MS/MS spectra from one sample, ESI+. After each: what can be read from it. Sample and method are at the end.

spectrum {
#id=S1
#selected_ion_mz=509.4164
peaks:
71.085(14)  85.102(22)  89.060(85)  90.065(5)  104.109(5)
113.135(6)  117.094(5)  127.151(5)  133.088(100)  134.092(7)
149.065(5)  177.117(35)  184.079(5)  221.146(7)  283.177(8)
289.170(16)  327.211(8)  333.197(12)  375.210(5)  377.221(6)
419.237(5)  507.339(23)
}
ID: Small ions: 104.109 C5H14NO+, 89.060 C4H9O2+, 85.102 C6H13+, 71.085 C5H11+. RT 441 s.

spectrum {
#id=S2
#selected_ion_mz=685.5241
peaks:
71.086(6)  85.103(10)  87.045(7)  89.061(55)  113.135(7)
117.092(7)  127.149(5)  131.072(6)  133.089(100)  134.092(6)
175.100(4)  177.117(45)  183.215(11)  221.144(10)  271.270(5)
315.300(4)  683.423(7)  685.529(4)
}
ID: Small ions: 113.135 C8H17+, 89.061 C4H9O2+, 87.045 C4H7O2+, 85.103 C6H13+, 71.086 C5H11+. RT 440 s.

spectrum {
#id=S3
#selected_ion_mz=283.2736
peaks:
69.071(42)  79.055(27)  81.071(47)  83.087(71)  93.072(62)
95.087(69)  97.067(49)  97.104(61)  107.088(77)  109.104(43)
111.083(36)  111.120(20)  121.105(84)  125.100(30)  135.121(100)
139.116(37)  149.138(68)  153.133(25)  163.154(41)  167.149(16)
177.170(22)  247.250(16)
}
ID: Small ions: 95.087 C7H11+, 83.087 C6H11+, 81.071 C6H9+, 79.055 C6H7+, 69.071 C5H9+. RT 430 s.

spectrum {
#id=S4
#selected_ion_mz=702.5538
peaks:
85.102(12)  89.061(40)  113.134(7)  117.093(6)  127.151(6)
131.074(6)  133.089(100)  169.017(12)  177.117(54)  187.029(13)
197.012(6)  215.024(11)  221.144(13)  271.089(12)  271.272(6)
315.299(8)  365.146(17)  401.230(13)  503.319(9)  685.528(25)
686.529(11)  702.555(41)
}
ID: Losses from the precursor: NH3 to 685.528. Small ions: 117.093 C6H13O2+, 113.134 C8H17+, 89.061 C4H9O2+, 85.102 C6H13+. RT 435 s.

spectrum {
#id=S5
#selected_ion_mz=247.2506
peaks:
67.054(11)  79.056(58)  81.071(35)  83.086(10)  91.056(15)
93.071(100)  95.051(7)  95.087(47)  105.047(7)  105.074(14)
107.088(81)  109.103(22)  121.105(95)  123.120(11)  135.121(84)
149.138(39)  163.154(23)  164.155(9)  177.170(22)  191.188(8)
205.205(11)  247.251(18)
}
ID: Losses from the precursor: C3H6 to 205.205. Small ions: 163.154 C6H19N4O+. RT 433 s.

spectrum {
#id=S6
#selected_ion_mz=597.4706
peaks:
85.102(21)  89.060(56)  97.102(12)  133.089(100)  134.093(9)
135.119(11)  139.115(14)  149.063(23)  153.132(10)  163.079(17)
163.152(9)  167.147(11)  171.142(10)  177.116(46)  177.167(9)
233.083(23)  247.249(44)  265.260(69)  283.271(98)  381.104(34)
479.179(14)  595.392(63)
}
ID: Small ions: 97.102 C7H13+, 89.060 C4H9O2+, 85.102 C6H13+. RT 437 s.

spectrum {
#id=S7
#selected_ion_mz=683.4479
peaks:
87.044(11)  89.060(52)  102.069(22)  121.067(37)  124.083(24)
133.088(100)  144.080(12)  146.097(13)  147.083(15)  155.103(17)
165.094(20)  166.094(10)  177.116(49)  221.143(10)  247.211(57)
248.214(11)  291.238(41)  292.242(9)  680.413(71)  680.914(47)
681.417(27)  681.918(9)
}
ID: Small ions: 89.060 C4H9O2+, 87.044 C4H7O2+. RT 418 s.

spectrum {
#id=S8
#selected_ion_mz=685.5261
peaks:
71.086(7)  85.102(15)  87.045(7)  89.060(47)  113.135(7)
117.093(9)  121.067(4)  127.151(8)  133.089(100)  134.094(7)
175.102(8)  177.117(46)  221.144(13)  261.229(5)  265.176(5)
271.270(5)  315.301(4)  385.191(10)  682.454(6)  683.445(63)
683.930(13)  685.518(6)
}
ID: Small ions: 113.135 C8H17+, 89.060 C4H9O2+, 87.045 C4H7O2+, 85.102 C6H13+, 71.086 C5H11+. RT 436 s.

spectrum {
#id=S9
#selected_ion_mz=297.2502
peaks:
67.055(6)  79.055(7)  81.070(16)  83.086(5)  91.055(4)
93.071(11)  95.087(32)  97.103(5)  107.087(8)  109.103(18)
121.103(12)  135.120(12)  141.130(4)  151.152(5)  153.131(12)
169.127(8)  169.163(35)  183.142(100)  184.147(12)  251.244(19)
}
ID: Losses from the precursor: CH2O2 to 251.244. Small ions: 95.087 C7H11+, 93.071 C7H9+. RT 426 s.

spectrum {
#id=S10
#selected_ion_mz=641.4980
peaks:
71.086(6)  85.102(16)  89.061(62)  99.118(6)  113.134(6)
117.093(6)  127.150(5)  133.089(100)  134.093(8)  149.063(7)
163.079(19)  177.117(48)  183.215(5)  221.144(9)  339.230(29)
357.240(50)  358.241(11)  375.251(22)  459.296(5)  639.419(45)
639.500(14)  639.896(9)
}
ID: Small ions: 117.093 C6H13O2+, 113.134 C8H17+, 99.118 C7H15+, 89.061 C4H9O2+, 85.102 C6H13+, 71.086 C5H11+. RT 437 s.

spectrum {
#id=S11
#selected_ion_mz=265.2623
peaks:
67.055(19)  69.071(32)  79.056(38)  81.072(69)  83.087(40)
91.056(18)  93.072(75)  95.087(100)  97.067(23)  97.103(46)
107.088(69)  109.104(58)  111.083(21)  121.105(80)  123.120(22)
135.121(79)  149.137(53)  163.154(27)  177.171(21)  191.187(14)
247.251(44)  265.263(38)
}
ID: Tentative composition C17H33N2+. Some main peaks are unassigned, so the spectrum may be mixed. RT 431 s.

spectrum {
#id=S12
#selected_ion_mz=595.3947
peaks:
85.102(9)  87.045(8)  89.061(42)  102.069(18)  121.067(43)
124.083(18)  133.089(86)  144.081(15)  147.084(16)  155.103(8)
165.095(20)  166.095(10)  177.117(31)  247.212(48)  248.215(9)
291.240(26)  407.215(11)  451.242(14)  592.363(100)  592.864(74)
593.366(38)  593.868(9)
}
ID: Small ions: 89.061 C4H9O2+, 87.045 C4H7O2+, 85.102 C6H13+. RT 421 s.

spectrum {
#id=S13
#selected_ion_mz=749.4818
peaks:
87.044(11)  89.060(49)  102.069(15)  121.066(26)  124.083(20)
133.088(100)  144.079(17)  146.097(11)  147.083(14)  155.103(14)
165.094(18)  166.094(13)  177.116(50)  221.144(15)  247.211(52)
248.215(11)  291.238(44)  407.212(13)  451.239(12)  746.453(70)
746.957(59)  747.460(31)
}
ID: Small ions: 89.060 C4H9O2+, 87.044 C4H7O2+. RT 418 s.

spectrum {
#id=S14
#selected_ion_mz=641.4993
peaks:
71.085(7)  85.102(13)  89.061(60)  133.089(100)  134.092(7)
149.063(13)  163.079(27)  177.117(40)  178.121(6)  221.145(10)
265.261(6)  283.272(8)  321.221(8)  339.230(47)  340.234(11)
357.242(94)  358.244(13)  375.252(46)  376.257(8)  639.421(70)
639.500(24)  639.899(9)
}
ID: Small ions: 89.061 C4H9O2+, 85.102 C6H13+, 71.085 C5H11+. RT 436 s.

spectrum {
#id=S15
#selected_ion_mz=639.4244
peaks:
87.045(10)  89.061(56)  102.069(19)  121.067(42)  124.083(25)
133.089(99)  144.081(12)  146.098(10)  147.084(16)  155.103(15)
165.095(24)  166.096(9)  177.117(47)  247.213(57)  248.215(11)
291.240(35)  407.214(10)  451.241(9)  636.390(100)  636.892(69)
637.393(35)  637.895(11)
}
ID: Small ions: 89.061 C4H9O2+, 87.045 C4H7O2+. RT 419 s.

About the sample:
Source: Homo sapiens
Mass spectrometer: maXis
Preparation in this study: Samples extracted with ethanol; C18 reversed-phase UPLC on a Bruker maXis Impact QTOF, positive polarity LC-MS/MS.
Method: C18 RP-UPLC maXis Impact positive mode
Clinical group: healthy late preterm infant
Material: feces
Accession: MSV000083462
